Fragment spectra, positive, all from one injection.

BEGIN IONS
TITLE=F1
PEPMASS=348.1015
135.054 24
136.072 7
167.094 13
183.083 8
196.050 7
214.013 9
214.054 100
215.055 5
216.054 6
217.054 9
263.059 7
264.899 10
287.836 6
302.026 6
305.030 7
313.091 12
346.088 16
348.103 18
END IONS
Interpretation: Likely formula C16H17N3O4S ([M+H]+, ion C16H18N3O4S+). Class: Benzimidazoles. A better scan would help confirm this. (p = 0.93). Elutes at 2.2 min.
Structure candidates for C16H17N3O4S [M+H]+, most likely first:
  COc1c(CO)cnc(CS(=O)c2nc3ccc(O)cc3[nH]2)c1C (in silico): 0.11
  other: 0.89

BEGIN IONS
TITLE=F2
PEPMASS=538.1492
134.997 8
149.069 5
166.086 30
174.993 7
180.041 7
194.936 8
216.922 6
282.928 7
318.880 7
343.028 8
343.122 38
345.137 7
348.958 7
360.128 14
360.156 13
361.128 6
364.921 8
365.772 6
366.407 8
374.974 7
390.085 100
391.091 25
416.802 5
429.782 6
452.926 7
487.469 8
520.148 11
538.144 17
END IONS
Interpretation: Fragments: 343.122 C16H23O6S+, 343.028 C17H11O6S+, 180.041 C7H6N3O3+, 166.086 C9H12NO2+. Likely COc1ccc2nc(S(=O)Cc3ncc(COC4OC(C(=O)O)C(O)C(O)C4O)c(OC)c3C)[nH]c2c1 or a close isomer (C23H27N3O10S, [M+H]+). Class: Benzimidazoles. (p = 0.74). Elutes at 2.5 min.
Structure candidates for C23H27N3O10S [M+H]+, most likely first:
  COc1ccc2nc(S(=O)Cc3ncc(COC4OC(C(=O)O)C(O)C(O)C4O)c(OC)c3C)[nH]c2c1: 0.45
  other: 0.55

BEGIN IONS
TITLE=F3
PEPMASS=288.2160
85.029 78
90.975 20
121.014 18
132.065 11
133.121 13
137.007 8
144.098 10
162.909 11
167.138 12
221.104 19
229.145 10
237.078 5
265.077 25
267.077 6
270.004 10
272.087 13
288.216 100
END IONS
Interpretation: Assigned ions: 133.121 C7H17O2+, 85.029 C4H5O2+. Tentative composition C15H30NO4+. Elutes at 3.1 min.

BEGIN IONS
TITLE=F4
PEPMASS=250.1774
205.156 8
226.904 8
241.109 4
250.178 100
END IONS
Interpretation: Precursor loses CH3NO to 205.156. Tentative composition C15H24NO2+. A better scan would help confirm this. Elutes at 3.6 min.

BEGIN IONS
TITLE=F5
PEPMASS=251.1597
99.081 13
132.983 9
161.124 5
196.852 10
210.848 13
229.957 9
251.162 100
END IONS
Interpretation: Tentative composition C13H24NaO3+. Another ion of the same compound would help confirm this. Elutes at 3.8 min.

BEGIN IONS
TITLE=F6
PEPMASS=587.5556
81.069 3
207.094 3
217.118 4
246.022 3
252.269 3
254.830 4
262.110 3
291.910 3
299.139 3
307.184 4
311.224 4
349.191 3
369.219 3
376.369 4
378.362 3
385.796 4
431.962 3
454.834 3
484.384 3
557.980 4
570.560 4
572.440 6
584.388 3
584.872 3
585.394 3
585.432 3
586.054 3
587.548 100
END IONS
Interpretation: Tentative composition C36H72N2NaO2+. Another ion of the same compound would help confirm this. Elutes at 5.4 min.

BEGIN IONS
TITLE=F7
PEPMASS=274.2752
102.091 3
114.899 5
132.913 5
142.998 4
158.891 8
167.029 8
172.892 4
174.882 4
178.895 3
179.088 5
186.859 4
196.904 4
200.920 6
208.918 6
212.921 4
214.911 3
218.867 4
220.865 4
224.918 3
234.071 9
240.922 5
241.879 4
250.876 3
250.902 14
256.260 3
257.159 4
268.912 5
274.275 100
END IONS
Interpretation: Tentative composition C16H36NO2+. A better scan would help confirm this. Elutes at 7.5 min.

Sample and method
Organism: Homo sapiens
Acquired on: maXis
Preparation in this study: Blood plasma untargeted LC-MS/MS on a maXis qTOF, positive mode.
Material: blood plasma
Clinical group: before antibiotics
Treatment: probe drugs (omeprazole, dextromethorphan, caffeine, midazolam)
Time: 060 min after dosing
Method: LC-MS/MS positive mode maXis
Data set: INN - Drug Metabolism Blood
MassIVE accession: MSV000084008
